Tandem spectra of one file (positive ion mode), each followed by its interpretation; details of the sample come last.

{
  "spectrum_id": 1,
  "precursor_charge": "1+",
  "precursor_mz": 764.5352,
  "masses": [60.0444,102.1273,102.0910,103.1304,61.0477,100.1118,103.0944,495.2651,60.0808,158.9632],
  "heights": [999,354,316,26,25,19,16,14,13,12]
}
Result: Fragments with one fitting formula: 102.1273 C6H16N+, 102.0910 C5H12NO+, 60.0444 C2H6NO+. RT 1830 s.

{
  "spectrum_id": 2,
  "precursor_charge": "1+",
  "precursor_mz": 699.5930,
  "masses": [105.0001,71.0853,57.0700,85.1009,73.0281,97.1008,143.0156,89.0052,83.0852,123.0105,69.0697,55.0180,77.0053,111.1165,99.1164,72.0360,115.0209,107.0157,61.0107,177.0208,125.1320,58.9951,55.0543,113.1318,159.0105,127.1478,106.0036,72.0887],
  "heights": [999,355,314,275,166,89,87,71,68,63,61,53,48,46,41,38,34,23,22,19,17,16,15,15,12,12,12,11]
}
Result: Ion formula probably C42H83O5S+. RT 1831 s.

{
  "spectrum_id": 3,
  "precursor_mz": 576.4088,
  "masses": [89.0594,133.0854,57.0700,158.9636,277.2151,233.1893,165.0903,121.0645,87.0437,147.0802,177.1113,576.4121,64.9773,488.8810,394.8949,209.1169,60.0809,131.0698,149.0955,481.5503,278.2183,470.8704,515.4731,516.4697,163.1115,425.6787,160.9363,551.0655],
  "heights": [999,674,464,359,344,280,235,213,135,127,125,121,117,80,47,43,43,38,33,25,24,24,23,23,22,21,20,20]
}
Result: Tentatively Anapoe-X-114, CC(C)(C)CC(C)(C)c1ccc(OCCOCCOCCOCCOCCOCCOCCOCCO)cc1 or a related isomer (C30H54O9, [M+NH4]+). RT 1831 s.
Ranked candidates for C30H54O9 [M+NH4]+: Anapoe-X-114, CC(C)(C)CC(C)(C)c1ccc(OCCOCCOCCOCCOCCOCCOCCOCCO)cc1 0.32 | CCCCCCCCc1ccc(OCCOCCOCCOCCOCCOCCOCCOCCO)cc1 0.11 | something else 0.57

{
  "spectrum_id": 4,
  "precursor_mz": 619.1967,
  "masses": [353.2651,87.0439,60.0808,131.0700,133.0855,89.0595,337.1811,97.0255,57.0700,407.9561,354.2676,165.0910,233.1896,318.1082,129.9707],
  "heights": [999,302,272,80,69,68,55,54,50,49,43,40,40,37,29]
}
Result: Fragments with one fitting formula: 133.0855 C6H13O3+, 131.0700 C6H11O3+, 89.0595 C4H9O2+, 87.0439 C4H7O2+, 60.0808 C3H10N+. RT 1831 s.

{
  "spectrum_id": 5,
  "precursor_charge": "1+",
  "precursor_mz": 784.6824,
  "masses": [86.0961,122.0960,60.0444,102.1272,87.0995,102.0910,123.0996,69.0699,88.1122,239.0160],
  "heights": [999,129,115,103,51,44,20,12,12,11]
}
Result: Fragments with one fitting formula: 122.0960 C8H12N+, 102.1272 C6H16N+, 86.0961 C5H12N+, 60.0444 C2H6NO+. Possible markers: 86.0961 (leucine or isoleucine immonium). RT 1832 s.

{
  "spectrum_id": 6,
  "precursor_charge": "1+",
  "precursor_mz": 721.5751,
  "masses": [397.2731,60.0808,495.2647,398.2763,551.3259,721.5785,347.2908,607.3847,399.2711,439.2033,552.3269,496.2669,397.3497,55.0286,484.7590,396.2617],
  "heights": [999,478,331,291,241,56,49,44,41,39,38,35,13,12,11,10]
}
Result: Ion formula probably C42H82NaO5S+. Another ion of the same compound would help confirm this. Much of the strong signal is not assigned to this ion. RT 1832 s.

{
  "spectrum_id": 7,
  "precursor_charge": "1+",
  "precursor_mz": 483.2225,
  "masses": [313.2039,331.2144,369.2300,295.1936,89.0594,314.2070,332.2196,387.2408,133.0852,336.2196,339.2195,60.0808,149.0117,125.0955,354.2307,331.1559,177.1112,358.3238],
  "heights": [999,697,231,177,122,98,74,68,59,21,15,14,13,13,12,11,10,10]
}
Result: Fragments with one fitting formula: 133.0852 C6H13O3+, 89.0594 C4H9O2+. RT 1832 s.

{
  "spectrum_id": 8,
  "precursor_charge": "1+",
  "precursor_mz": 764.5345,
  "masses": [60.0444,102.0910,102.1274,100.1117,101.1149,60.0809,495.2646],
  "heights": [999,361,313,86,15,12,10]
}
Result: Fragments with one fitting formula: 102.1274 C6H16N+, 102.0910 C5H12NO+, 100.1117 C6H14N+, 60.0444 C2H6NO+. RT 1833 s.

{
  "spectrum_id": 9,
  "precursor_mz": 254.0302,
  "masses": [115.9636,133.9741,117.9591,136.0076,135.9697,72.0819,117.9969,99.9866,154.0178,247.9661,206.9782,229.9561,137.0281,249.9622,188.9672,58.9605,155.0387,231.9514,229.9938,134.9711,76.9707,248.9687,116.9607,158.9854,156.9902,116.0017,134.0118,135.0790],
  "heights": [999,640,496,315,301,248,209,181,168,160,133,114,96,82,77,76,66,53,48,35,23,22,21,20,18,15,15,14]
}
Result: Reads as inorganic or metal-containing ion. RT 1833 s.

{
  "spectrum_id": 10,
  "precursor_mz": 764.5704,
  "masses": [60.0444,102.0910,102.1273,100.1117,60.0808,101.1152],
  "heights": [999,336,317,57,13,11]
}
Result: Fragments with one fitting formula: 102.1273 C6H16N+, 102.0910 C5H12NO+, 100.1117 C6H14N+, 60.0444 C2H6NO+. RT 1833 s.

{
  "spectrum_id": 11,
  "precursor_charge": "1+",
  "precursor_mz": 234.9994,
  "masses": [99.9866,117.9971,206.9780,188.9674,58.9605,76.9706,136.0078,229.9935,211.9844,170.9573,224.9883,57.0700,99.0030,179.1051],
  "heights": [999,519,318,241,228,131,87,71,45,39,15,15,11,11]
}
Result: Reads as inorganic or metal-containing ion. RT 1834 s.

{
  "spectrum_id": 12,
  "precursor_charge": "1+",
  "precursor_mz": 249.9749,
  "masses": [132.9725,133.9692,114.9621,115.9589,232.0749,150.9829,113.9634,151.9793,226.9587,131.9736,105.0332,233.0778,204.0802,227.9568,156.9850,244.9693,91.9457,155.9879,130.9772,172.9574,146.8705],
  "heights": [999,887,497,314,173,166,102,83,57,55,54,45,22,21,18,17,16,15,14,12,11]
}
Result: Reads as inorganic or metal-containing ion. RT 1834 s.

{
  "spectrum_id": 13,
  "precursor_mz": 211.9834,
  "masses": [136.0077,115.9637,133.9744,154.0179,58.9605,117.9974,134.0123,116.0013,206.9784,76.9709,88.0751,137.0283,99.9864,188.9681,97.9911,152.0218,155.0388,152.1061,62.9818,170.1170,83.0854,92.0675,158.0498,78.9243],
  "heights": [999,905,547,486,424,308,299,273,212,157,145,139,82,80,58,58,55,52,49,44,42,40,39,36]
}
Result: Not annotated. RT 1834 s.

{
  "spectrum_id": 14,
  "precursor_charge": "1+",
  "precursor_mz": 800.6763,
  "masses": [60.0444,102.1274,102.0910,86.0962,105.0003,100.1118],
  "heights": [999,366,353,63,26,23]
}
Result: Fragments with one fitting formula: 102.1274 C6H16N+, 102.0910 C5H12NO+, 86.0962 C5H12N+, 60.0444 C2H6NO+. RT 1835 s.

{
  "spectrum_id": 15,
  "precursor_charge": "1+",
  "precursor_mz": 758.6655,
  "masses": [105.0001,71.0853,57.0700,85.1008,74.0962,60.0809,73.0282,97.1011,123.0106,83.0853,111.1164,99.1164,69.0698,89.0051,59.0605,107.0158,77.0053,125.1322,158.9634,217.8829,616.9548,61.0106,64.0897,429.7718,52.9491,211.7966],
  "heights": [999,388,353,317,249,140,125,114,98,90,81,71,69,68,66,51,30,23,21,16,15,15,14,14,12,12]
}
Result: Fragments with one fitting formula: 97.1011 C7H13+, 85.1008 C6H13+, 83.0853 C6H11+, 74.0962 C4H12N+, 73.0282 C3H5O2+, 71.0853 C5H11+, 60.0809 C3H10N+, 57.0700 C4H9+. Tentative formulas, best first: C45H92NO5S+ (score 0.20, explains 93%). RT 1835 s.

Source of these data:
Organism: Staphylococcus aureus
Instrument: Q Exactive Plus
Study design: Staphylococcus aureus lipoprotein Lpl1 from strain SA113 was digested with trypsin and the resulting lipopeptides analysed by LC-MS/MS to determine their lipid moiety structures (diacyl and triacyl).
Strain: SA113
Material: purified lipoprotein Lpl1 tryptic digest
Extract: trypsin digest in MeOH/H2O 1:1
Dataset: Staphylococcus aureus lipopeptides
Accession: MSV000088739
